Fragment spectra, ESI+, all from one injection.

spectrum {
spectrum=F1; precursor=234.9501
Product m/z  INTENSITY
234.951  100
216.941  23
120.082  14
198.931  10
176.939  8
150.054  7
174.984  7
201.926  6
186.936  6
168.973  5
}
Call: Likely inorganic or metal-containing ion. This scan alone may not settle the call. Retention time: 93 s.

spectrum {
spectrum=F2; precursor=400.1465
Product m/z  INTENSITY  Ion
136.062  100  C5H6N5+
137.046  37  C5H5N4O+
268.103  11  C9H18NO8+
110.070  4
152.056  4
257.036  4
400.150  4  precursor
199.057  4
}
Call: [M+H]+ of C15H21N5O8; a weak lead is Nc1ncnc2c1ncn2C1OC(COC2OC(CO)C(O)C2O)C(O)C1O or something close to it. Likely class: Purine nucleosides. Retention time: 47 s.
Structure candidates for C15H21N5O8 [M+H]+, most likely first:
26% Nc1ncnc2c1ncn2C1OC(COC2OC(CO)C(O)C2O)C(O)C1O
18% Nc1ncnc2c1ncn2C1OC(CO)C(OC2OC(CO)C(O)C2O)C1O
11% Nc1ncnc2c1ncn2C1OC(CO)C(O)C1OC1OC(CO)C(O)C1O
4% Nc1ncnc2c1ncn2C1OC(COC2OCC(O)C(O)C2O)C(O)C1O
4% OCC1OC(Nc2ncnc3c2ncn3C2OC(CO)C(O)C2O)C(O)C1O
37% something else

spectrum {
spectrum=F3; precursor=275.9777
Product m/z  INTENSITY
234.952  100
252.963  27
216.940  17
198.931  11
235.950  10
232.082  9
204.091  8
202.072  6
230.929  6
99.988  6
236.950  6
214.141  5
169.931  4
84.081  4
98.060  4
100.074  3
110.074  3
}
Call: Likely inorganic or metal-containing ion. Retention time: 67 s.

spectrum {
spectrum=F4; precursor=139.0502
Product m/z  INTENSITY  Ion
93.045  100  C5H5N2+ loss of CH2O2
121.040  76  C6H5N2O+ loss of H2O
137.046  67
119.035  32
110.034  28
95.061  28  C5H7N2+ loss of CO2
139.051  23
94.040  12
96.044  11  C5H6NO+ loss of HNCO
92.024  9
120.038  8
122.043  7
82.040  6
66.035  6
112.039  5
81.047  4
111.039  4
97.040  4
}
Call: [M+H]+ of C6H6N2O2, probably Urocanic acid, O=C(O)C=Cc1cnc[nH]1. Likely class: Azoles. Retention time: 19 s.
Structure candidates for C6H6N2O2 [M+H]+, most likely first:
83% Urocanic acid, O=C(O)C=Cc1cnc[nH]1
6% 2-(1H-pyrimidin-6-ylidene)acetic acid, O=C(O)C=C1C=CN=CN1
11% something else

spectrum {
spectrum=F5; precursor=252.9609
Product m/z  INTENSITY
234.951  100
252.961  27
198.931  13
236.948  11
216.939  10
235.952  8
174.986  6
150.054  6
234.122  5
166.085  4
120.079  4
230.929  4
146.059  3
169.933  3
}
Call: Likely inorganic or metal-containing ion. Retention time: 96 s.

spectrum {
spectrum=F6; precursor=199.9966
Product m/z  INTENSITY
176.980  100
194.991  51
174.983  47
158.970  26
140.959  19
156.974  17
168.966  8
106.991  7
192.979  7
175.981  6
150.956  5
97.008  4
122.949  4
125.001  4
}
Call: Likely inorganic or metal-containing ion. Retention time: 96 s.

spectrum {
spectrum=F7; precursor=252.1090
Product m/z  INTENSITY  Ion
136.062  100  C5H6N5+ protonated adenine
137.046  48  C5H5N4O+
219.028  11
234.952  6
201.017  6
}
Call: [M+H]+ of C10H13N5O3, probably Deoxyadenosine, Nc1ncnc2c1ncn2C1CC(O)C(CO)O1. This scan alone may not settle the call. Retention time: 34 s.
Structure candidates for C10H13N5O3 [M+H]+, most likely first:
73% Deoxyadenosine, Nc1ncnc2c1ncn2C1CC(O)C(CO)O1
27% something else

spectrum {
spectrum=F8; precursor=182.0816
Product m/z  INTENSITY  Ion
150.054  100  C8H8NO2+ loss of CH4O
122.061  48  C7H8NO+ loss of C2H4O2
94.066  32  C6H8N+ loss of C3H4O3
180.102  25
97.969  23
174.987  21
113.963  16
176.981  16
131.974  11
133.052  11  C8H7NO+•
158.968  8
136.084  7
147.050  7
91.055  7  C7H7+ loss of C2H5NO3
136.955  6
118.942  6
159.968  6
115.981  5
}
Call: Best ion formula, uncertain: C9H12NO3+. May be an in-source fragment. Retention time: 49 s.

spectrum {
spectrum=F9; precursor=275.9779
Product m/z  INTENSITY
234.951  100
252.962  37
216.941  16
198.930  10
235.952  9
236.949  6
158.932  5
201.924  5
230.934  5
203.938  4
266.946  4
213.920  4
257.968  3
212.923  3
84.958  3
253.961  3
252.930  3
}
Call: Likely inorganic or metal-containing ion. Retention time: 9 s.

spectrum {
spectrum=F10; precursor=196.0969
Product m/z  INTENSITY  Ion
96.045  100  C5H6NO+
196.097  15  precursor
174.985  14
101.059  8  C5H9O2+ loss of C5H5NO
135.042  7
97.047  6
107.047  5
126.055  5  C6H8NO2+ loss of C4H6O
156.976  5
134.063  4
122.063  3
}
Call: Composition C10H14NO3+; not identified further. This scan alone may not settle the call. Retention time: 37 s.
Structure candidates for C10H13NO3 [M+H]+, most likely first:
8% 1-[5-(hydroxymethyl)oxolan-2-yl]pyridin-4-one, O=c1ccn(C2CCC(CO)O2)cc1
3% 1-[5-(hydroxymethyl)oxolan-2-yl]pyridin-2-one, O=c1ccccn1C1CCC(CO)O1
89% something else

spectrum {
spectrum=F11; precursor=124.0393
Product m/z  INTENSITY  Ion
124.039  100  precursor
80.051  57
78.035  53  C5H4N+ loss of CH2O2
96.044  38  C5H6NO+ loss of CO
79.042  8  C5H5N+•
81.053  6
84.962  3
122.022  2
97.047  2
}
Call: [M+H]+ of C6H5NO2, probably nicotinic acid, O=C(O)c1cccnc1. Likely class: Pyridines and derivatives. Retention time: 22 s.
Structure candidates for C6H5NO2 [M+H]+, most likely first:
89% nicotinic acid, O=C(O)c1cccnc1
11% something else

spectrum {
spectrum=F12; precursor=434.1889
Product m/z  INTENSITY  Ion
434.189  100  precursor
169.097  41  C8H13N2O2+
201.069  31  C8H13N2O2S+
127.087  16  C6H11N2O+
323.156  16  C12H27N4O2S2+
392.177  14
257.196  10
416.179  9  C17H30N5O3S2+ loss of H2O
272.142  9
289.170  8  C12H25N4O2S+
159.059  7  C6H11N2OS+
306.128  7  C15H20N3O2S+
240.170  7  C12H22N3O2+
374.167  6  C15H28N5O2S2+ loss of C2H4O2
235.055  5
267.182  5  C13H23N4O2+
417.169  5
170.101  5
}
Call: C17H32N5O4S2+; most likely C17H31N5O4S2 as [M+H]+. No structure assigned. This scan alone may not settle the call. Retention time: 50 s.

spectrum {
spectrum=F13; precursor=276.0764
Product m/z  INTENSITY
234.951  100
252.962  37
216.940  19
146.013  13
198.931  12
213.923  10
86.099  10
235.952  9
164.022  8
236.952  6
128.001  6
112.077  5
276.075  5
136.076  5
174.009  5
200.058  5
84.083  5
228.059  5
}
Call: Likely metal adduct ion. Retention time: 86 s.

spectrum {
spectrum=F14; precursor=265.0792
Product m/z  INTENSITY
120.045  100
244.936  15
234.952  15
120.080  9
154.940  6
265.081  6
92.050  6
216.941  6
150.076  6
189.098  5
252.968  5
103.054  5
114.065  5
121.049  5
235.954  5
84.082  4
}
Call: By mass alone: 150.076 C5H12NO4+. Retention time: 62 s.

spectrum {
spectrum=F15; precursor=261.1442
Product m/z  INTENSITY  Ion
200.128  100  C10H18NO3+ loss of CH3NO2
131.057  29
228.123  24
182.118  21  C10H16NO2+ loss of CH5NO3
86.098  12
87.032  12
246.133  12
160.087  8
128.107  8  C7H14NO+
144.067  7
98.098  6
218.139  5  C10H20NO4+ loss of HNCO
161.088  4
234.952  4
130.052  4
140.074  3
}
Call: Best ion formula, uncertain: C11H21N2O5+. Retention time: 42 s.

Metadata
Species: Mus musculus
Instrument: maXis
Preparation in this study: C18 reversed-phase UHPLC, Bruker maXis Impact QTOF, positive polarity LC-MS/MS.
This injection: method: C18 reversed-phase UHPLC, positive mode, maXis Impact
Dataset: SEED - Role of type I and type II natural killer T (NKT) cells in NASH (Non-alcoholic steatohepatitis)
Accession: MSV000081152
